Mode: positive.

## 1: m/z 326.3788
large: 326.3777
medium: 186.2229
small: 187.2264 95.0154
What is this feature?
[M]+ of C22H48N; a weak lead is Didecyl-dimethylammonium, CCCCCCCCCC[N+](C)(C)CCCCCCCCCC or something close to it. Elutes at 435 s.

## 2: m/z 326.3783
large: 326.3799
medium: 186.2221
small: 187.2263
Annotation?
[M]+ of C22H48N: Didecyl-dimethylammonium, CCCCCCCCCC[N+](C)(C)CCCCCCCCCC, or an isomer much like it. Likely class: Organonitrogen compounds. Confidence 0.96. Elutes at 437 s.
Fragment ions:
186.2221: C12H28N+
326.3799: C22H48N+ (precursor)
Structure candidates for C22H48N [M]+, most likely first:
Didecyl-dimethylammonium, CCCCCCCCCC[N+](C)(C)CCCCCCCCCC, p=96%
none of these, p=4%

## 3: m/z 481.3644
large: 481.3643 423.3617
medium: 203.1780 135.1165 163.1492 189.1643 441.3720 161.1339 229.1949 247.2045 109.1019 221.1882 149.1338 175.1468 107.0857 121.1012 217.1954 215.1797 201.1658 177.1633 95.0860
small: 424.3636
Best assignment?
C30H50NaO3+; most likely C30H50O3 as [M+Na]+. No structure assigned. Confidence 0.86. Elutes at 437 s.
Fragment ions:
95.0860: C7H11+
107.0857: C8H11+
109.1019: C8H13+
121.1012: C9H13+
135.1165: C10H15+
163.1492: C12H19+
177.1633: C13H21+
189.1643: C14H21+
215.1797: C16H23+
217.1954: C16H25+
221.1882: C13H26NaO+
229.1949: C17H25+
423.3617: C30H47O+ (H3NaO2 lost)
481.3643: C30H50NaO3+ (precursor)

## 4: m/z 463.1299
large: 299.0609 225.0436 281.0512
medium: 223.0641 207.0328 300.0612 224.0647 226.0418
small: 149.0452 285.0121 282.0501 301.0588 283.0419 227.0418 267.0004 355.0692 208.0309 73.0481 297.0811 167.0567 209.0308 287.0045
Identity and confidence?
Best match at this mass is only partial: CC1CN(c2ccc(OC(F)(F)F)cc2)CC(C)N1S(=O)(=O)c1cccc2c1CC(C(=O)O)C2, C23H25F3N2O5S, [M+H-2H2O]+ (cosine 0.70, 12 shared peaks). Elutes at 465 s.

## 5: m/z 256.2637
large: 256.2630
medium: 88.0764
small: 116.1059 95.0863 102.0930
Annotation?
[M+H]+ of C16H33NO; a weak lead is Palmitamide, CCCCCCCCCCCCCCCC(N)=O or something close to it. Confidence 0.67. Elutes at 468 s.
Fragment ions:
88.0764: C4H10NO+
95.0863: C7H11+
256.2630: C16H34NO+ (precursor)
Structure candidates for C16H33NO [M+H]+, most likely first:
Palmitamide, CCCCCCCCCCCCCCCC(N)=O, p=32%
none of these, p=68%

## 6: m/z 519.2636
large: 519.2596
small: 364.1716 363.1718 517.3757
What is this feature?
Best ion formula, uncertain: C32H36N2NaO3+. This ion alone may not settle the call. Elutes at 496 s.

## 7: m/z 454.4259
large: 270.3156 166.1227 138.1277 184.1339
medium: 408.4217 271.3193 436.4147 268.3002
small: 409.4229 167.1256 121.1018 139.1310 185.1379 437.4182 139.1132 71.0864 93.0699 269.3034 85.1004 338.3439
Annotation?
[M+H]+ of C28H55NO3; a weak lead is 10-(octadecylamino)-10-oxodecanoic acid, CCCCCCCCCCCCCCCCCCNC(=O)CCCCCCCCC(=O)O or something close to it. Likely class: Fatty Acyls. Confidence 0.69. Elutes at 551 s.
Fragment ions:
71.0864: C5H11+
93.0699: C7H9+
121.1018: C9H13+
138.1277: C9H16N+
166.1227: C10H16NO+
184.1339: C10H18NO2+
268.3002: C18H38N+
270.3156: C18H40N+
408.4217: C27H54NO+ (CH2O2 lost)
436.4147: C28H54NO2+ (H2O lost)
Structure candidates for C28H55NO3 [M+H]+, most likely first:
10-(octadecylamino)-10-oxodecanoic acid, CCCCCCCCCCCCCCCCCCNC(=O)CCCCCCCCC(=O)O, p=69%
none of these, p=31%

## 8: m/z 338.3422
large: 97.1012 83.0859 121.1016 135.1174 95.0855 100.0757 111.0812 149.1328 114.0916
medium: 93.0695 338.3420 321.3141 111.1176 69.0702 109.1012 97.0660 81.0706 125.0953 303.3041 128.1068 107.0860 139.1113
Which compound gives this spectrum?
C22H44NO+; most likely C22H43NO as [M+H]+. No structure assigned. Likely class: Fatty Acyls. Confidence 0.96. Elutes at 553 s.
Fragment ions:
69.0702: C5H9+
81.0706: C6H9+
83.0859: C6H11+
93.0695: C7H9+
95.0855: C7H11+
97.1012: C7H13+
100.0757: C5H10NO+
107.0860: C8H11+
109.1012: C8H13+
111.0812: C7H11O+
111.1176: C8H15+
114.0916: C6H12NO+
121.1016: C9H13+
125.0953: C8H13O+
128.1068: C7H14NO+
135.1174: C10H15+
139.1113: C9H15O+
149.1328: C11H17+
303.3041: C22H39+ (H2O + NH3 lost)
338.3420: C22H44NO+ (precursor)

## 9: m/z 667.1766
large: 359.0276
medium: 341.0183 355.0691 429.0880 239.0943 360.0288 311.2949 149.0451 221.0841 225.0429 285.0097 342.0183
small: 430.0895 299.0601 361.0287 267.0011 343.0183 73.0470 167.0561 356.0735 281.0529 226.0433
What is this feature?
Likely siloxane background ion. Confidence 0.95. Elutes at 568 s.

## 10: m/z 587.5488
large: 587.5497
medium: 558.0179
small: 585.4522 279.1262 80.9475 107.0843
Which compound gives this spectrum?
Composition C36H72N2NaO2+; not identified further. This ion alone may not settle the call. Elutes at 580 s.

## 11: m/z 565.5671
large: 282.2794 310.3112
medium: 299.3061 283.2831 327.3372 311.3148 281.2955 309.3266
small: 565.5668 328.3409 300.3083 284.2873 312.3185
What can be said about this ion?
[M+H]+ of C36H72N2O2; probably N-[2-(hexadecanoylamino)ethyl]octadecanamide, CCCCCCCCCCCCCCCCCC(=O)NCCNC(=O)CCCCCCCCCCCCCCC or a near isomer. Likely class: Fatty Acyls. Confidence 0.73. Elutes at 586 s.
Fragment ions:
281.2955: C18H37N2+
282.2794: C18H36NO+
299.3061: C18H39N2O+
309.3266: C20H41N2+
310.3112: C20H40NO+
327.3372: C20H43N2O+
565.5668: C36H73N2O2+ (precursor)
Structure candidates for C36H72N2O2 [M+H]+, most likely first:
N-[2-(hexadecanoylamino)ethyl]octadecanamide, CCCCCCCCCCCCCCCCCC(=O)NCCNC(=O)CCCCCCCCCCCCCCC, p=73%
none of these, p=27%

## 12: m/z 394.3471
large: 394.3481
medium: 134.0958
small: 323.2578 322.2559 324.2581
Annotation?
[M+H]+ of C28H43N; probably DODPA, CC(C)(C)CC(C)(C)c1ccc(Nc2ccc(C(C)(C)CC(C)(C)C)cc2)cc1 or a near isomer. Likely class: Benzene and substituted derivatives. This scan alone may not settle the call. Confidence 0.74. Elutes at 592 s.
Fragment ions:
134.0958: C9H12N+
394.3481: C28H44N+ (precursor)
Structure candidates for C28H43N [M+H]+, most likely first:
DODPA, CC(C)(C)CC(C)(C)c1ccc(Nc2ccc(C(C)(C)CC(C)(C)C)cc2)cc1, p=43%
CCCCCC(C)(C)c1ccc(Nc2ccc(C(C)(C)CCCCC)cc2)cc1, p=9%
CCCC(C)C(C)(C)c1ccc(Nc2ccc(C(C)(C)C(C)CCC)cc2)cc1, p=3%
none of these, p=45%

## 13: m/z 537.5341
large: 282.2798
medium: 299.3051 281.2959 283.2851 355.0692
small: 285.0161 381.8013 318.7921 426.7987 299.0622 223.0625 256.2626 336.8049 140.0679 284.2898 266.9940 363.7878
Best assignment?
[M+H]+ of C34H68N2O2; a weak lead is N-[2-(hexadecanoylamino)ethyl]hexadecanamide, CCCCCCCCCCCCCCCC(=O)NCCNC(=O)CCCCCCCCCCCCCCC or something close to it. Likely class: Fatty Acyls. Confidence 0.63. Elutes at 598 s.
Fragment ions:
281.2959: C18H37N2+
282.2798: C18H36NO+
299.3051: C18H39N2O+
Structure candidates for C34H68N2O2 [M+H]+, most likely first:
N-[2-(hexadecanoylamino)ethyl]hexadecanamide, CCCCCCCCCCCCCCCC(=O)NCCNC(=O)CCCCCCCCCCCCCCC, p=63%
none of these, p=37%

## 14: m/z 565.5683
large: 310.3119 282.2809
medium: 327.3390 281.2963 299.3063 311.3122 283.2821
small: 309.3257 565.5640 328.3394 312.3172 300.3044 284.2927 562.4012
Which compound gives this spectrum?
Best ion formula, uncertain: C36H73N2O2+. This spectrum alone may not be enough to confirm it. Elutes at 617 s.

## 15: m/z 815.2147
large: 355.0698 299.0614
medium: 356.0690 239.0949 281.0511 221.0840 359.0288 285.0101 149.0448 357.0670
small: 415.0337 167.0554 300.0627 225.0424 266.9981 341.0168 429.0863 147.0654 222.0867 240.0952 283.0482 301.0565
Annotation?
Small ions: 149.0448 C5H9O5+, 147.0654 C6H11O4+. Elutes at 624 s.

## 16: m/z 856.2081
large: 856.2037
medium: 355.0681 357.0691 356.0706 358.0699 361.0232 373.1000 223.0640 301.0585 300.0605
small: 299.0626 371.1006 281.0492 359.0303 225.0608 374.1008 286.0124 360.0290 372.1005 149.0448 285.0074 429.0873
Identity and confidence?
Small ions: 149.0448 C5H9O5+. Elutes at 624 s.

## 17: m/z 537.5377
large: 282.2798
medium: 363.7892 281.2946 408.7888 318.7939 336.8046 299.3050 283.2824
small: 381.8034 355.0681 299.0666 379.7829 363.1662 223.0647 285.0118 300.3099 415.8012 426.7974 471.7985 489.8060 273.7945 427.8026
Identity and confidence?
[M+H]+ of C34H68N2O2; a weak lead is N-[2-(hexadecanoylamino)ethyl]hexadecanamide, CCCCCCCCCCCCCCCC(=O)NCCNC(=O)CCCCCCCCCCCCCCC or something close to it. Likely class: Fatty Acyls. Confidence 0.63. Elutes at 631 s.
Fragment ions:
281.2946: C18H37N2+
282.2798: C18H36NO+
299.3050: C18H39N2O+
Structure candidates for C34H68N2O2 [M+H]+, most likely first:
N-[2-(hexadecanoylamino)ethyl]hexadecanamide, CCCCCCCCCCCCCCCC(=O)NCCNC(=O)CCCCCCCCCCCCCCC, p=63%
none of these, p=37%

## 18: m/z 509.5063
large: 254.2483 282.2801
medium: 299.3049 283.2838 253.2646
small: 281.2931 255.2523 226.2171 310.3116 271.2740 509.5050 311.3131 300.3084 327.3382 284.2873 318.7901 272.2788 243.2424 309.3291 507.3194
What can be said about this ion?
[M+H]+ of C32H64N2O2; a weak lead is N-[2-(tetradecanoylamino)ethyl]hexadecanamide, CCCCCCCCCCCCCCCC(=O)NCCNC(=O)CCCCCCCCCCCCC or something close to it. Likely class: Fatty Acyls. Confidence 0.50. Elutes at 637 s.
Fragment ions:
226.2171: C14H28NO+
253.2646: C16H33N2+
254.2483: C16H32NO+
271.2740: C16H35N2O+
282.2801: C18H36NO+
299.3049: C18H39N2O+
310.3116: C20H40NO+
509.5050: C32H65N2O2+ (precursor)
Structure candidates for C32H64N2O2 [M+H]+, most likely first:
N-[2-(tetradecanoylamino)ethyl]hexadecanamide, CCCCCCCCCCCCCCCC(=O)NCCNC(=O)CCCCCCCCCCCCC, p=50%
none of these, p=50%

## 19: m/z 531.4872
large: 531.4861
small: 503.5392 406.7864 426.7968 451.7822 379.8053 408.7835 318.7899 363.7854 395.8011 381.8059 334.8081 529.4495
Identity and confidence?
Composition C32H64N2NaO2+; not identified further. This ion alone may not settle the call. Elutes at 639 s.

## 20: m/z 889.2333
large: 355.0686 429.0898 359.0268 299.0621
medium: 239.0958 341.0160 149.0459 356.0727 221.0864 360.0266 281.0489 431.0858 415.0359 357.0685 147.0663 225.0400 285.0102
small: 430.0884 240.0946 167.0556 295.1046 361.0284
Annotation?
Small ions: 149.0459 C6H5N4O+, 147.0663 C7H7N4+. Elutes at 652 s.

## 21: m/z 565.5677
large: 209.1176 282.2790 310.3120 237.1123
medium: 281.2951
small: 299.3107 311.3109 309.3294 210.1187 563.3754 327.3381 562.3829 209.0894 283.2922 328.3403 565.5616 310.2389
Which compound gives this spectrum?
Composition C36H73N2O2+; not identified further. Much of the strong signal is not assigned to this ion. Elutes at 656 s.

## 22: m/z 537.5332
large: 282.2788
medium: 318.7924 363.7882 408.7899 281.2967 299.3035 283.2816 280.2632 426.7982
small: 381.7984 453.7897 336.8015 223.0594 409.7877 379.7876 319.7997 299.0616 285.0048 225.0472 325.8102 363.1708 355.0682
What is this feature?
[M+H]+ of C34H68N2O2; probably N-[2-(hexadecanoylamino)ethyl]hexadecanamide, CCCCCCCCCCCCCCCC(=O)NCCNC(=O)CCCCCCCCCCCCCCC or a near isomer. Elutes at 663 s.

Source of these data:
Source: Acinonyx jubatus
Mass spectrometer: maXis
Preparation in this study: Fecal samples dried, extracted with cold 50% methanol, homogenized and centrifuged. UHPLC with a Kinetex C18 column, water/acetonitrile with 0.1% formic acid gradient, Bruker maXis Q-TOF, positive mode data-dependent MS/MS.
Method: C18 UHPLC, maXis Q-TOF, positive mode
Material: feces
Treatment: beef-only diet
Extract: 50% methanol
Dataset: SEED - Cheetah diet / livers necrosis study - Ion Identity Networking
